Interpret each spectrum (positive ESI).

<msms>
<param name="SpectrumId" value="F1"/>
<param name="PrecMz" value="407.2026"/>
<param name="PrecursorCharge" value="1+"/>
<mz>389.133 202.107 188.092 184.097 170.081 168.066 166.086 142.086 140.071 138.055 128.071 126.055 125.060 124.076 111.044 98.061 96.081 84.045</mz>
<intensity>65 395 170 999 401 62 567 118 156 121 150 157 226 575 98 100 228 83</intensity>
<ann>"" "C9H16NO4+" "C8H14NO4+" "C9H14NO3+" "C8H12NO3+" "C8H10NO3+" "C9H12NO2+" "C7H12NO2+" "C7H10NO2+" "C7H8NO2+" "C6H10NO2+" "C6H8NO2+" "C7H9O2+" "C7H10NO+" "C6H7O2+" "C5H8NO+" "C6H10N+" "C4H6NO+"</ann>
</msms>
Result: Ion C17H31N2O9+, likely [M+H]+ of C17H30N2O9; structure open. (p = 0.85). Observed at 0.9 min.

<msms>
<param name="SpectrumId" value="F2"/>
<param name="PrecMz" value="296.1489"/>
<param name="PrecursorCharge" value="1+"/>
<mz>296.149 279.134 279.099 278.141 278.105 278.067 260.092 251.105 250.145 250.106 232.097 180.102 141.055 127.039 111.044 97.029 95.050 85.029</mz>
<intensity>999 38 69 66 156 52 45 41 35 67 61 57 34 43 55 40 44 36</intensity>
<ann>"precursor" "" "" "" "" "" "" "" "C14H20NO3+ (loss of CH2O2)" "" "C13H14NO3+ (loss of C2H8O2)" "C10H14NO2+" "C7H9O3+" "C6H7O3+" "C6H7O2+" "C5H5O2+" "C6H7O+" "C4H5O2+"</ann>
</msms>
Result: Composition C15H22NO5+; not identified further. This ion alone may not settle the call. (p = 0.97). Observed at 1.1 min.

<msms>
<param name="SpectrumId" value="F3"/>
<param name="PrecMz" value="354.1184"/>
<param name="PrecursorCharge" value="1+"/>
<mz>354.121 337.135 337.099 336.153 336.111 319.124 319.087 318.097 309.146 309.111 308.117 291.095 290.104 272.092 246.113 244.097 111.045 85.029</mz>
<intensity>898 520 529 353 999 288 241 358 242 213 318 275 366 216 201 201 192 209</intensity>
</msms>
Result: Best ion formula, uncertain: C16H20NO8+. Observed at 1.7 min.

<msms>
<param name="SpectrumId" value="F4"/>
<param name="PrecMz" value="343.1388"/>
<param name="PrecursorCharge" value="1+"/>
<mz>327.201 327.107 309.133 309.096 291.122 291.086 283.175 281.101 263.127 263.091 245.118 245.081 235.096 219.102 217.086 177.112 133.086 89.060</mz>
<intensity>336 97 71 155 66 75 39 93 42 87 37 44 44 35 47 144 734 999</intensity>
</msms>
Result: Fragments with one fitting formula: 89.060 C4H9O2+. Observed at 3.0 min.

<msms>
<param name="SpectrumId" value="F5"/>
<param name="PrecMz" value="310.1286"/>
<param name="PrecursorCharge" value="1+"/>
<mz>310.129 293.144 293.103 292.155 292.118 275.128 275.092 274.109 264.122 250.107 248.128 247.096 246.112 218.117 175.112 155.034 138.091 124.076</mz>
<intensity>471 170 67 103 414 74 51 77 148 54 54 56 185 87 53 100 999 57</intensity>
<ann>"precursor" "" "C15H17O6+ (loss of NH3)" "" "C15H18NO5+ (loss of H2O)" "" "C15H15O5+ (loss of H2O + NH3)" "C15H16NO4+ (loss of 2 H2O)" "" "" "" "" "C14H16NO3+ (loss of CH2O2 + H2O)" "" "C12H15O+" "C7H7O4+" "C8H12NO+" "C7H10NO+"</ann>
</msms>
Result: Ion C15H20NO6+, likely [M+H]+ of C15H19NO6; structure open. (p = 0.89). Observed at 4.1 min.

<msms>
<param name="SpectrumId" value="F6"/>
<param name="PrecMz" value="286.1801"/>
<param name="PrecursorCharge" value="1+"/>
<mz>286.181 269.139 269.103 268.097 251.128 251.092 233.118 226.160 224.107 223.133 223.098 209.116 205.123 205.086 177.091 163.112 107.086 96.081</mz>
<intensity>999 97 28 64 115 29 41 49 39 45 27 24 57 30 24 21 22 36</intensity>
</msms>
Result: Best ion formula, uncertain: C18H24NO2+. Observed at 5.1 min.

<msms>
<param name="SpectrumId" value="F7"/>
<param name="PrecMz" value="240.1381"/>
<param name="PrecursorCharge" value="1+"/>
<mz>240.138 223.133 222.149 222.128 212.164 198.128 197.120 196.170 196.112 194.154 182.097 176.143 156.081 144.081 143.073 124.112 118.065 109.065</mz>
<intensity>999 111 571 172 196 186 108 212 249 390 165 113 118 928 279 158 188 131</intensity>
<ann>"precursor" "" "" "" "" "C14H16N+ (loss of C2H2O)" "C14H15N+•" "" "C14H14N+ (loss of C2H4O)" "" "C13H12N+ (loss of C3H6O)" "" "C11H10N+ (loss of C5H8O)" "C10H10N+ (loss of C6H8O)" "C10H9N+•" "C8H14N+" "C8H8N+" "C7H9O+"</ann>
</msms>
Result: Ion C16H18NO+, likely [M+H]+ of C16H17NO; structure open. (p = 0.77). Observed at 6.2 min.
Possible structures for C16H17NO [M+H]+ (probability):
  3-methyl-10-pyridin-3-yldeca-3,5,7,9-tetraen-2-one, CC(=O)C(C)=CC=CC=CC=Cc1cccnc1 (0.37)
  something else (0.63)

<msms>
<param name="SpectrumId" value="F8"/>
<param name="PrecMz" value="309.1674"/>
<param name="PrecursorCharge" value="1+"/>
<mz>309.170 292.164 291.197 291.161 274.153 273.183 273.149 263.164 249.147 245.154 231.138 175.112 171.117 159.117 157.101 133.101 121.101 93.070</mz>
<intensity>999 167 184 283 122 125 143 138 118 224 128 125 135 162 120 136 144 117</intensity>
<ann>"precursor" "" "" "" "" "" "" "" "C13H22NaO3+ (loss of C2H4O2)" "" "C15H19O2+ (loss of H7NaO3)" "C12H15O+" "C13H15+" "C12H15+" "" "" "C9H13+" "C7H9+"</ann>
</msms>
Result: Best ion formula, uncertain: C15H26NaO5+. This ion alone may not settle the call. (p = 0.78). Observed at 8.1 min.

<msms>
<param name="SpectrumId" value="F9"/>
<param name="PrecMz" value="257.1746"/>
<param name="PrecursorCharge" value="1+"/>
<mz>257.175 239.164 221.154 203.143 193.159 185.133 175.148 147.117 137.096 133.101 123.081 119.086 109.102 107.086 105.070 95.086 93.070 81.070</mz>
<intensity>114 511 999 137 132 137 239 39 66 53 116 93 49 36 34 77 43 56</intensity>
<ann>"precursor" "C14H23O3+ (loss of H2O)" "C14H21O2+ (loss of 2 H2O)" "C14H19O+ (loss of 3 H2O)" "C13H21O+ (loss of CH2O2 + H2O)" "C14H17+ (loss of H8O4)" "C13H19+ (loss of CH6O4)" "" "C9H13O+" "" "C8H11O+" "C9H11+" "C8H13+" "" "" "C7H11+" "C7H9+" "C6H9+"</ann>
</msms>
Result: Ion C14H25O4+, likely [M+H]+ of C14H24O4; structure open. Class: Fatty Acyls. (p = 0.93). Observed at 8.1 min.

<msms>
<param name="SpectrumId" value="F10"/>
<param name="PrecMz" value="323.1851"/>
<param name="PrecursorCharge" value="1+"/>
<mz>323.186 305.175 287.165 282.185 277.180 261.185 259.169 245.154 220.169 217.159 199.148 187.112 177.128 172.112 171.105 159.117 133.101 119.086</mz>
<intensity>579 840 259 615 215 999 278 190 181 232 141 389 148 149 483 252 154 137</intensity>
<ann>"precursor" "C18H25O4+ (loss of H2O)" "C18H23O3+ (loss of 2 H2O)" "" "C17H25O3+ (loss of CH2O2)" "C17H25O2+ (loss of CH2O3)" "C17H23O2+ (loss of CH2O2 + H2O)" "C16H21O2+ (loss of C2H6O3)" "" "C15H21O+" "C15H19+" "C13H15O+" "C12H17O+" "" "" "C12H15+" "" "C9H11+"</ann>
</msms>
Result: Ion C18H27O5+, likely [M+H]+ of C18H26O5; structure open. (p = 0.88). Observed at 8.2 min.

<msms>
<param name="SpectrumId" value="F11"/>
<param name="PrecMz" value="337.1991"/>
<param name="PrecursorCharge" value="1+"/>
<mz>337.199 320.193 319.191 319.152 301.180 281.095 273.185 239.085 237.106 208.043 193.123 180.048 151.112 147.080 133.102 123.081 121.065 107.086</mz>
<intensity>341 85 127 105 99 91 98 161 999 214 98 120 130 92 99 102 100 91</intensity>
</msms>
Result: Losses from the precursor: H2O to 319.191. Fragments with one fitting formula: 123.081 C8H11O+, 121.065 C8H9O+, 107.086 C8H11+. Observed at 8.6 min.

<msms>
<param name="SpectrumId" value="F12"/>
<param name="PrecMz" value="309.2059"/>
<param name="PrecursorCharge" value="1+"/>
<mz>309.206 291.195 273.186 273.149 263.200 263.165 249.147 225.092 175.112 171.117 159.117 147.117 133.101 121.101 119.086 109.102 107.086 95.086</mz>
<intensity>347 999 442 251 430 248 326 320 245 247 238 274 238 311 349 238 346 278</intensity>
<ann>"precursor" "" "C18H25O2+ (loss of 2 H2O)" "" "" "C16H23O3+ (loss of C2H6O)" "" "" "C12H15O+" "" "C12H15+" "C11H15+" "" "C9H13+" "C9H11+" "C8H13+" "C8H11+" "C7H11+"</ann>
</msms>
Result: Composition C18H29O4+; not identified further. (p = 0.97). Observed at 9.2 min.

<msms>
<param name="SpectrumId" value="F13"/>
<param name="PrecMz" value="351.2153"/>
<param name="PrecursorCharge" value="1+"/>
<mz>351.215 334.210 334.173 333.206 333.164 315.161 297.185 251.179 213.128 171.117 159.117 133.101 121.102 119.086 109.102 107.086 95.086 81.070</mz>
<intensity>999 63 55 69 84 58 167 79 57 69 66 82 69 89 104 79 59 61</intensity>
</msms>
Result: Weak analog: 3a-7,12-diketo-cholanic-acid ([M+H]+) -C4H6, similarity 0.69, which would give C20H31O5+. Candidate ion formulas, none certain: C20H31O5+ (62% of fragment height). Assuming C20H31O5+: fragments: 333.206 C20H29O4+, 297.185 C20H25O2+, 171.117 C13H15+, 159.117 C12H15+, 121.102 C9H13+, 119.086 C9H11+, 109.102 C8H13+, 107.086 C8H11+, 95.086 C7H11+, 81.070 C6H9+. Losses from the precursor: H2O to 333.206, 3 H2O to 297.185. Observed at 9.2 min.

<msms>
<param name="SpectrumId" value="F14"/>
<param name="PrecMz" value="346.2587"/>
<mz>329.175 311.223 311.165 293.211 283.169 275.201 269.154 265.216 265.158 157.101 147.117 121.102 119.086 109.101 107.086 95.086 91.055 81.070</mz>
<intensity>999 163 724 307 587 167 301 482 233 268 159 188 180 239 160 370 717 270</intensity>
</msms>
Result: Best ion formula, uncertain: C18H36NO5+. Observed at 9.3 min.

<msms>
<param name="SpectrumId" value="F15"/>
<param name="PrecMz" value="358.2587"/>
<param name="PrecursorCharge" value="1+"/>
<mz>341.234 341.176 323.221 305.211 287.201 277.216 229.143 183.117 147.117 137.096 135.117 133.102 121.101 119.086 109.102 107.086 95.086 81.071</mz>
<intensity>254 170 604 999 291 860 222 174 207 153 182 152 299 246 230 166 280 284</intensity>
<ann>"C19H33O5+ (loss of NH3)" "" "" "" "C19H27O2+ (loss of H9NO3)" "C18H29O2+ (loss of CH7NO3)" "" "C14H15+" "C11H15+" "C9H13O+" "C10H15+" "" "C9H13+" "C9H11+" "C8H13+" "C8H11+" "C7H11+" "C6H9+"</ann>
</msms>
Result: Ion C19H36NO5+, likely [M+NH4]+ of C19H32O5; structure open. (p = 0.97). Observed at 9.3 min.

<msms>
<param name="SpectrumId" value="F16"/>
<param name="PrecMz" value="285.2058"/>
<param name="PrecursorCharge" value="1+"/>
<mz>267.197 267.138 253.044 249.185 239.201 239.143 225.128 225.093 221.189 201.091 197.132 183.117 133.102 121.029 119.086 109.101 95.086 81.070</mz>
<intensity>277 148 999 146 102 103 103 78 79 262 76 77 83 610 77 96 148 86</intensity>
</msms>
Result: Ion C16H29O4+, likely [M+H]+ of C16H28O4; structure open. Observed at 9.3 min.

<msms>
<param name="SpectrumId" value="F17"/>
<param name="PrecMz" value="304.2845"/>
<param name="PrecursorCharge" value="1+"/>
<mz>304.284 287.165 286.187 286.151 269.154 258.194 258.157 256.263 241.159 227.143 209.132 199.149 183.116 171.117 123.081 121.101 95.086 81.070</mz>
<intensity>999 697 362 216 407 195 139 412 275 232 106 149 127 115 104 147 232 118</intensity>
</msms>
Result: Best ion formula, uncertain: C17H38NO3+. Observed at 9.4 min.

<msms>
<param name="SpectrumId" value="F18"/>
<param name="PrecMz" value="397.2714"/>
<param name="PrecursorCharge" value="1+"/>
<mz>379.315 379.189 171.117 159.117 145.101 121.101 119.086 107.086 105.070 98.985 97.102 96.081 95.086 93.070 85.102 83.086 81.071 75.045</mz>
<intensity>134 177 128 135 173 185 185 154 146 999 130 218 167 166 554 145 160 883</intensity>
<ann>"" "" "C13H15+" "C12H15+" "" "C9H13+" "C9H11+" "C8H11+" "C8H9+" "H4O4P+" "C7H13+" "" "C7H11+" "C7H9+" "C6H13+" "C6H11+" "C6H9+" "C3H7O2+"</ann>
</msms>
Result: Likely the lipid LPA O-16:0 (C19H41O6P, [M+H]+). (p = 0.74). Observed at 9.5 min.

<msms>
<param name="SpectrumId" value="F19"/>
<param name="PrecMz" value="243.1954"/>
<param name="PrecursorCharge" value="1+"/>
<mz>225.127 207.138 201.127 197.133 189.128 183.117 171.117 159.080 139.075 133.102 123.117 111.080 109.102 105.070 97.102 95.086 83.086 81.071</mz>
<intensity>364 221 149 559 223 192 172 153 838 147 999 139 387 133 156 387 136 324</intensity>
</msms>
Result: Ion C14H27O3+, likely [M+H]+ of C14H26O3; structure open. Observed at 9.7 min.

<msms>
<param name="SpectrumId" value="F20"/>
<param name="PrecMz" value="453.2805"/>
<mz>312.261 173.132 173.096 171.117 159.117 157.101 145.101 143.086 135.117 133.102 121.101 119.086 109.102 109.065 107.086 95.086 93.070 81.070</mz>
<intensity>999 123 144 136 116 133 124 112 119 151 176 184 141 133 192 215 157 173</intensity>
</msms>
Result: Composition C21H43NO7P+; not identified further. Class: Glycerophospholipids. What was isolated is the M+1 isotope of that ion. (p = 0.97). Observed at 9.8 min.

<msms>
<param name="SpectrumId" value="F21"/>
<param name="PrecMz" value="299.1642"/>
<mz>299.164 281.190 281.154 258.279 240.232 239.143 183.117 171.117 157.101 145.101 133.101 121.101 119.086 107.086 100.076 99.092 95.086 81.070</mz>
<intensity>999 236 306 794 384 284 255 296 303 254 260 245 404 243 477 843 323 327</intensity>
<ann>"precursor" "" "C19H21O2+ (loss of H2O)" "" "" "" "C14H15+" "C13H15+" "" "" "" "C9H13+" "C9H11+" "C8H11+" "" "" "C7H11+" "C6H9+"</ann>
</msms>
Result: Composition C19H23O3+; not identified further. (p = 0.93). Observed at 10.0 min.

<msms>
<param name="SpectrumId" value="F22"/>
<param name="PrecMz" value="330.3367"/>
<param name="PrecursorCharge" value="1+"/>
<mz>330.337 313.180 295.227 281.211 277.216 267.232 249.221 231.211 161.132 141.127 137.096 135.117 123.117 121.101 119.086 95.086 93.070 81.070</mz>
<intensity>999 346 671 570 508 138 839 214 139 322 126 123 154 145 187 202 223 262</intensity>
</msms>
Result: Best ion formula, uncertain: C20H44NO2+. This scan alone may not settle the call. Observed at 10.2 min.

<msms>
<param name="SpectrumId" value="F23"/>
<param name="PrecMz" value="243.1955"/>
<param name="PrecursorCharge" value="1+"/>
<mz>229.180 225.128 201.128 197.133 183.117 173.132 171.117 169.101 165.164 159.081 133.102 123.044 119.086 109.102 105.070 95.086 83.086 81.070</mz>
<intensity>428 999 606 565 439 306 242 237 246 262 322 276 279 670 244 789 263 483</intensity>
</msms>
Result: Composition C14H27O3+; not identified further. This scan alone may not settle the call. Observed at 10.2 min.

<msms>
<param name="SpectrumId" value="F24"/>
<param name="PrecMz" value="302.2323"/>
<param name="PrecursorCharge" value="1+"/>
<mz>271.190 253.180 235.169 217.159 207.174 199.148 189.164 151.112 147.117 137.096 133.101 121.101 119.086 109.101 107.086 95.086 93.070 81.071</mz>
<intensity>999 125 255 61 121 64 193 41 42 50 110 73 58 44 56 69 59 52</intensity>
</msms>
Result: Ion C16H32NO4+, likely [M+NH4]+ of C16H28O4; structure open. Observed at 10.2 min.

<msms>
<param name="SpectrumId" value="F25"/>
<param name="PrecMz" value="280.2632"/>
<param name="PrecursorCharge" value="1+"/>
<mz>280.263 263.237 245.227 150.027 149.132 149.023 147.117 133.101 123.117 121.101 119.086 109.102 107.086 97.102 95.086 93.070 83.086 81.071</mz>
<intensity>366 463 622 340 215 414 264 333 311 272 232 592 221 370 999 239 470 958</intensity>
<ann>"precursor" "" "C18H29+ (loss of H2O + NH3)" "" "C11H17+" "" "C11H15+" "" "C9H15+" "C9H13+" "C9H11+" "C8H13+" "C8H11+" "C7H13+" "C7H11+" "C7H9+" "C6H11+" "C6H9+"</ann>
</msms>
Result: Likely the lipid FA 18:2 amide (C18H33NO, [M+H]+). (p = 0.78). Observed at 10.6 min.

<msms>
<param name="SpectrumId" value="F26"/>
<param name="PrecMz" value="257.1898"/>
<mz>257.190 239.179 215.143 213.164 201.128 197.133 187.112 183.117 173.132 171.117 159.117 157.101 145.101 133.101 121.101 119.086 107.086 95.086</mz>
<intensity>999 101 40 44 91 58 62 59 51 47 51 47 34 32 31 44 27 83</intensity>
<ann>"precursor" "" "C15H19O+ (loss of C3H6)" "C16H21+ (loss of C2H4O)" "C14H17O+ (loss of C4H8)" "C15H17+ (loss of C3H8O)" "C13H15O+ (loss of C5H10)" "C14H15+ (loss of C4H10O)" "" "C13H15+ (loss of C5H10O)" "C12H15+ (loss of C6H10O)" "" "" "" "C9H13+" "C9H11+" "C8H11+" "C7H11+"</ann>
</msms>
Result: Composition C18H25O+; not identified further. (p = 1.00). Observed at 10.7 min.

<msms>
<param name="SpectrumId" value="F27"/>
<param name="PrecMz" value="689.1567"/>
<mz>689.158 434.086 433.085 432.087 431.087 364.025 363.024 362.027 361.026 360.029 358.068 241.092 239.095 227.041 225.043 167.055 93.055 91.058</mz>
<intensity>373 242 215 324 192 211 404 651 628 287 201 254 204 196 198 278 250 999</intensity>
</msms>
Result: Fragments with one fitting formula: 93.055 C3H9O3+. Observed at 12.4 min.

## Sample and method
Source given for the study: environmental samples
Mass spectrometer: Q Exactive
Preparation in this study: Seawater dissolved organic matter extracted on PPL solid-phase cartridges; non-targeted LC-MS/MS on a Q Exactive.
Extract: PPL solid-phase extraction
Setting: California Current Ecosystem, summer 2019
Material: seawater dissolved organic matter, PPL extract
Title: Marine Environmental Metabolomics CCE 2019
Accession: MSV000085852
